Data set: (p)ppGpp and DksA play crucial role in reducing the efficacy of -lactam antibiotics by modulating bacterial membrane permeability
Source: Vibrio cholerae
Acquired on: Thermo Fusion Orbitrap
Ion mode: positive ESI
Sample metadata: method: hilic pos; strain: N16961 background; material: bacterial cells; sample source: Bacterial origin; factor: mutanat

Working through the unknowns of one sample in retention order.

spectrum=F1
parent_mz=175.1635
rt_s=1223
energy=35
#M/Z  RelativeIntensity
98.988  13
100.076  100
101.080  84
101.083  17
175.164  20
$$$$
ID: The ion is C8H20N3O+. What was isolated is the M+1 isotope of that ion.

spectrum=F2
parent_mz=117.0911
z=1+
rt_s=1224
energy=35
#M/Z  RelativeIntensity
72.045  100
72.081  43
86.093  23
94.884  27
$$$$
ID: C6H13O2+; most likely C6H12O2 as [M+H]+. No structure assigned. Some main peaks are unassigned, so the spectrum may be mixed.

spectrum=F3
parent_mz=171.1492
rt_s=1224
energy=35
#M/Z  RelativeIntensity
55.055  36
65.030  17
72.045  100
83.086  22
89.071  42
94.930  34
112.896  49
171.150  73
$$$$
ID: [M+H]+ of C9H18N2O; best candidate, uncertain: 3-Cyclohexyl-1,1-dimethylurea, CN(C)C(=O)NC1CCCCC1.
Annotated peaks: 55.055 C4H7+; 72.045 C3H6NO+ loss of C6H13N; 83.086 C6H11+ loss of C3H8N2O; 89.071 C3H9N2O+ loss of C6H10; 171.150 C9H19N2O+ (precursor)
Ranked candidates for C9H18N2O [M+H]+: 3-Cyclohexyl-1,1-dimethylurea, CN(C)C(=O)NC1CCCCC1, p=0.60; N,N,4,4,6-pentamethyl-5,6-dihydro-1,3-oxazin-2-amine, CC1CC(C)(C)N=C(N(C)C)O1, p=0.05; not listed, p=0.35

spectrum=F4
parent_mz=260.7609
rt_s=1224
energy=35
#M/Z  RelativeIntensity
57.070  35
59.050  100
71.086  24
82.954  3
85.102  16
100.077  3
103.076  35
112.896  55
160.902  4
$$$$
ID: Formula: undetermined. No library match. The spectrum may be mixed.

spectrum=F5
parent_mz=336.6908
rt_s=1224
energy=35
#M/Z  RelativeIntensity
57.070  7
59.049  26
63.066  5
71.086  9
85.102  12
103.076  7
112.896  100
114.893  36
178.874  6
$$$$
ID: Likely inorganic or metal-containing ion. The spectrum may be mixed.

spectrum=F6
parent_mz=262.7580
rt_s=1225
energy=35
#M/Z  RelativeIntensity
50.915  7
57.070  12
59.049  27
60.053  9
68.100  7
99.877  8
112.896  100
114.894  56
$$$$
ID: Likely inorganic or metal-containing ion. A better scan would help confirm this. The spectrum may be mixed.

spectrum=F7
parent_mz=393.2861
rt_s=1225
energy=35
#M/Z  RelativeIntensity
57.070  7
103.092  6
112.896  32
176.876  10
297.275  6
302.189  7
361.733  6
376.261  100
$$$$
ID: Tentative composition C21H37N4O3+. A better scan would help confirm this.
Annotated peaks: 57.070 C4H9+; 376.261 C21H34N3O3+ loss of NH3

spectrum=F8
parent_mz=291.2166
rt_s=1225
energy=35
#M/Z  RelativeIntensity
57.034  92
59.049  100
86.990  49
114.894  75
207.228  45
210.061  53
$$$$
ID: Tentative composition C15H31O5+. Some main peaks are unassigned, so the spectrum may be mixed.

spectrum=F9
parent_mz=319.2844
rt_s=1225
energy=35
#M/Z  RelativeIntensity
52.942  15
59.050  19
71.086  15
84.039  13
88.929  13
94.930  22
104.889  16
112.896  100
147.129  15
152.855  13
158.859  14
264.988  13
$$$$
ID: Tentative composition C18H39O4+. Another ion of the same compound would help confirm this. Some main peaks are unassigned, so the spectrum may be mixed.

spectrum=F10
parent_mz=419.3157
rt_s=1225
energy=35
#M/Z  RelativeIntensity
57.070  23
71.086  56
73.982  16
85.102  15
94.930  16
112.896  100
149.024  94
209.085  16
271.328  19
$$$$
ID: C26H43O4+; most likely C26H42O4 as [M+H]+. No structure assigned. Class: Benzene and substituted derivatives.
Annotated peaks: 57.070 C4H9+; 71.086 C5H11+; 85.102 C6H13+; 149.024 C8H5O3+
Ranked candidates for C26H42O4 [M+H]+: Diisononyl phthalate, CC(C)CCCCCCOC(=O)c1ccccc1C(=O)OCCCCCCC(C)C, p=0.30; Bis(3,5,5-trimethylhexyl) phthalate, CC(CCOC(=O)c1ccccc1C(=O)OCCC(C)CC(C)(C)C)CC(C)(C)C, p=0.06; Dinonyl phthalate, CCCCCCCCCOC(=O)c1ccccc1C(=O)OCCCCCCCCC, p=0.04; Octyl decyl phthalate, CCCCCCCCCCOC(=O)c1ccccc1C(=O)OCCCCCCCC, p=0.03; not listed, p=0.57

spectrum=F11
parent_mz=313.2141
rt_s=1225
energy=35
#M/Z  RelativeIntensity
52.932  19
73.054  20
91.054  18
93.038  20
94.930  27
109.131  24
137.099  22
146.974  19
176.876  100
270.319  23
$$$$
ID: The ion is C16H34KO3+. Another ion of the same compound would help confirm this. Some main peaks are unassigned, so the spectrum may be mixed.

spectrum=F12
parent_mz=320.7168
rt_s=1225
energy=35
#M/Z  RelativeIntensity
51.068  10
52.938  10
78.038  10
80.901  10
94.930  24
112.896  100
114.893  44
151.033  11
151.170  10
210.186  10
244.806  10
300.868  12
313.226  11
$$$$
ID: Likely inorganic or metal-containing ion. A better scan would help confirm this.

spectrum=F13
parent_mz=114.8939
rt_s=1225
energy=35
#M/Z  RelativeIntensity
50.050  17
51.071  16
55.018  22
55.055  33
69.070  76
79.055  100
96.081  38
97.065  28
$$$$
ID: Formula: undetermined. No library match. The spectrum may be mixed.

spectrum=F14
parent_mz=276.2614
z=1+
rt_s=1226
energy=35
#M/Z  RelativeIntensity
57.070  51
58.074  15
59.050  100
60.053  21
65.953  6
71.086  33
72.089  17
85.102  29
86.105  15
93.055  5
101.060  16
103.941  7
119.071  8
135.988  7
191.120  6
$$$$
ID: C16H35O3+; most likely C16H34O3 as [M+H]+. No structure assigned. What was isolated is the M+1 isotope of that ion.

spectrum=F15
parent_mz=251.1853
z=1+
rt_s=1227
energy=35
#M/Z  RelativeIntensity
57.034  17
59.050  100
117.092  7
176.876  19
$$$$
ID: [M+H]+ of C12H26O5; best candidate, uncertain: Tetrapropylene glycol, CC(O)COC(C)COC(C)COC(C)CO.
Annotated peaks: 57.034 C3H5O+; 59.050 C3H7O+; 117.092 C6H13O2+
Ranked candidates for C12H26O5 [M+H]+: Tetrapropylene glycol, CC(O)COC(C)COC(C)COC(C)CO, p=0.53; CC(O)COC(C)COCC(C)OCC(C)O, p=0.06; 1-[2-[2-(2-hydroxypropoxy)propoxy]propoxy]propan-2-ol, CC(O)COCC(C)OCC(C)OCC(C)O, p=0.05; CC(O)COCC(C)OC(C)COCC(C)O, p=0.05; 3-[3-[3-(3-hydroxypropoxy)propoxy]propoxy]propan-1-ol, OCCCOCCCOCCCOCCCO, p=0.05; not listed, p=0.26
